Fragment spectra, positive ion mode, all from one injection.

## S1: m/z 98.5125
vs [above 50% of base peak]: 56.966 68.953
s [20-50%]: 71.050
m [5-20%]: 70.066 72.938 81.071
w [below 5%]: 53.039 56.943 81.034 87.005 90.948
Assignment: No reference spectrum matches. No formula scored well. The spectrum may be mixed. Retention 106 s. Collision energy 55.

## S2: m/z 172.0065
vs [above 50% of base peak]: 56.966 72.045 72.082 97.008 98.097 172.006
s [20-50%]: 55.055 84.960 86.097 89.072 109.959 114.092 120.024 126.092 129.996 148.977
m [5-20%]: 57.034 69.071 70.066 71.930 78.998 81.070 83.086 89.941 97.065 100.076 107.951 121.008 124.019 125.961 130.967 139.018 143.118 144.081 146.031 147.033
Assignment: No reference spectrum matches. No formula scored well. Precursor loses C2H2O to 129.996. The spectrum may be mixed. Retention 110 s. Collision energy 55.

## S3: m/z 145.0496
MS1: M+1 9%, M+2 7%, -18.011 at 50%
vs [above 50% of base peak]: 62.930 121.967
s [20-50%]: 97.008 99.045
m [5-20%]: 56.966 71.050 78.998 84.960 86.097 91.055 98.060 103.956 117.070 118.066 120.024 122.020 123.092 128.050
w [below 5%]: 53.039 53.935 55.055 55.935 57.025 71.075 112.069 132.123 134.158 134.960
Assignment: Ion formula C6H9O4+; adduct and structure open. Much of the strong signal is not assigned to this ion. Retention 100 s. Collision energy 55.

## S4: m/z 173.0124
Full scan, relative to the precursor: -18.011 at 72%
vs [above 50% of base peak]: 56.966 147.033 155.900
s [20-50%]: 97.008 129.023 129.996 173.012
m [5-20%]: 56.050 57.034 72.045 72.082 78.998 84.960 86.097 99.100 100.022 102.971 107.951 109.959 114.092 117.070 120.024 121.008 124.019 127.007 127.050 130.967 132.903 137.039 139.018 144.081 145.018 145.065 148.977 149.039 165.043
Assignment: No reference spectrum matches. No formula scored well. Precursor loses CO2 to 129.023, CH2O2 to 127.007. Retention 104 s. Collision energy 55.

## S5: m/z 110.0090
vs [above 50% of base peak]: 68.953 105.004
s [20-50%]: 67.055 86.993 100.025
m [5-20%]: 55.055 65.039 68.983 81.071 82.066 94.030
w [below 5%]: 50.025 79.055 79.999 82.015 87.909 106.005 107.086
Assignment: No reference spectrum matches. No formula scored well. The spectrum may be mixed. Retention 106 s. Collision energy 55.

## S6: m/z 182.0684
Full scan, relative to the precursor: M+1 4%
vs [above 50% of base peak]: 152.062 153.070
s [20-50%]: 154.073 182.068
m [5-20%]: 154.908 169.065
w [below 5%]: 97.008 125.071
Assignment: [M+H]+ of C13H8O; best candidate, uncertain: Fluorenone, O=C1c2ccccc2-c2ccccc21. What was isolated is the M+1 isotope of that ion. Retention 101 s. Collision energy 55.

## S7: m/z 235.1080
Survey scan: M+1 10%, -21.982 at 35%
vs [above 50% of base peak]: 107.050 [C7H7O+]
s [20-50%]: 110.072 120.081 [C8H10N+] 136.076 [C8H10NO+ (loss of C4H5NO2)]
m [5-20%]: 56.966 57.071 [C4H9+] 61.012 70.066 [C4H8N+] 84.960 91.055 [C7H7+] 97.008 119.049 [C8H7O+] 129.066 [C5H9N2O2+] 162.091 [C10H12NO+ (loss of C2H3NO2)] 165.070 174.985 192.003 209.218
w [below 5%]: 116.908 125.003 180.081 183.986 196.933 202.171
Assignment: [M+H]+ of C12H14N2O3; a weak lead is cyclo(L-Tyr-Ala), CC1NC(=O)C(Cc2ccc(O)cc2)NC1=O or something close to it. Likely class: Carboxylic acids and derivatives. Retention 110 s. Collision energy 55.
Candidates for C12H14N2O3 [M+H]+, with the chance of each: cyclo(L-Tyr-Ala), CC1NC(=O)C(Cc2ccc(O)cc2)NC1=O: 53% | other: 47%

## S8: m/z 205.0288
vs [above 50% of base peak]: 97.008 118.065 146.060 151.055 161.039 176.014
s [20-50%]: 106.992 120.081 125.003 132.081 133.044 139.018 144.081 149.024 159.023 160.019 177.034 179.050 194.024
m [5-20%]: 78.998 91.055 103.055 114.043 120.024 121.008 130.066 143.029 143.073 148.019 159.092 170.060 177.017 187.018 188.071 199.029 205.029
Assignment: Probably not a sample metabolite as such: calcium adduct ion, CaC8H9N2O2+. The spectrum may be mixed. Retention 99 s. Collision energy 55.

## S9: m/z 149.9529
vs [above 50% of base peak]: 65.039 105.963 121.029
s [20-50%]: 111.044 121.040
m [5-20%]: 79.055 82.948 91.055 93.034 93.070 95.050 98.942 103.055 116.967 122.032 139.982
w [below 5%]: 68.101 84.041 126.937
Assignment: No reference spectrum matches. No formula scored well. Precursor loses CO2 to 105.963. Retention 101 s. Collision energy 55.

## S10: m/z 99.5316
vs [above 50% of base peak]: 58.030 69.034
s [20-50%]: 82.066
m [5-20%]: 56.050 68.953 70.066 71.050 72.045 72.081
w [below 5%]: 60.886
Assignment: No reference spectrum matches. No formula scored well. The spectrum may be mixed. Retention 110 s. Collision energy 55.

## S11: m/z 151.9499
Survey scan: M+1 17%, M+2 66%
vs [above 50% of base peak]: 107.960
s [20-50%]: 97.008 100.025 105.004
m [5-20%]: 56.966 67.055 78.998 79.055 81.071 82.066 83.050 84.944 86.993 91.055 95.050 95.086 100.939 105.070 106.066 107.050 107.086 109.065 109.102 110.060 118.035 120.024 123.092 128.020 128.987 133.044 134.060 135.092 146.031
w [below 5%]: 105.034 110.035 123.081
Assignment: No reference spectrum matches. No formula scored well. Precursor loses CO2 to 107.960. Retention 110 s. Collision energy 55.

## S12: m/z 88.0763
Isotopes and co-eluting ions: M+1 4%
vs [above 50% of base peak]: 88.076 [precursor]
w [below 5%]: 70.066 [C4H8N+ (loss of H2O)] 72.045 [C3H6NO+ (loss of CH4)]
Assignment: Likely formula C4H9NO ([M+H]+, ion C4H10NO+). Retention 100 s. Collision energy 55.

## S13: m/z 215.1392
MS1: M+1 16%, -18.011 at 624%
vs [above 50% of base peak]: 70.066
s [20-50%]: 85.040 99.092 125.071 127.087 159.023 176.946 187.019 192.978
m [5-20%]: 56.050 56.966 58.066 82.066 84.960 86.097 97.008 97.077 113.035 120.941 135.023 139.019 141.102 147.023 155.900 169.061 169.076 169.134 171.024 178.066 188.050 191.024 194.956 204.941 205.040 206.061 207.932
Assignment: Ion formula probably C10H19N2O3+. Much of the strong signal is not assigned to this ion. Retention 103 s. Collision energy 55.

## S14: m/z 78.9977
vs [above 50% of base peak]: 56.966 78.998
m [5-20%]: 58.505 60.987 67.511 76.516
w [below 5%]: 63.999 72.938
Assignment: Likely inorganic or metal-containing ion. Retention 105 s. Collision energy 55.

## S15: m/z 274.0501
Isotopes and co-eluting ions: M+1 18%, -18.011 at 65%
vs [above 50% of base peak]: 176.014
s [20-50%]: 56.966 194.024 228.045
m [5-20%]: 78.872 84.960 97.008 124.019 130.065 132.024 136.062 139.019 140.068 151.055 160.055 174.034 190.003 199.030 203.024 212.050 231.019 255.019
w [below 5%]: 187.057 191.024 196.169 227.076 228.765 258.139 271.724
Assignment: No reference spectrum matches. Formula candidates: C9H12N3O5S+ (score 0.12, explains 53%). Precursor loses CH2O2 to 228.045. By mass alone: 136.062 C5H6N5+. Retention 104 s. Collision energy 55.

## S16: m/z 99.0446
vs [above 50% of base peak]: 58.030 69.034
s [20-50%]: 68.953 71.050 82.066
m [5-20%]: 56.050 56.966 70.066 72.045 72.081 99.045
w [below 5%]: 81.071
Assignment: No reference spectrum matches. No formula scored well. Precursor loses CH2O to 69.034. By mass alone: 71.050 C4H7O+, 69.034 C4H5O+. The spectrum may be mixed. Retention 108 s. Collision energy 55.

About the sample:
Sample origin: Bacteroides thetaiotaomicron
Mass spectrometer: Thermo Q-Exactive HF
Strain: ATCC 29148
Time: 24 h
Method: Fmoc-derivatization-LC-HRMS
Treatment: 13C-labelled inulin tracer
Material: microbial cells
Run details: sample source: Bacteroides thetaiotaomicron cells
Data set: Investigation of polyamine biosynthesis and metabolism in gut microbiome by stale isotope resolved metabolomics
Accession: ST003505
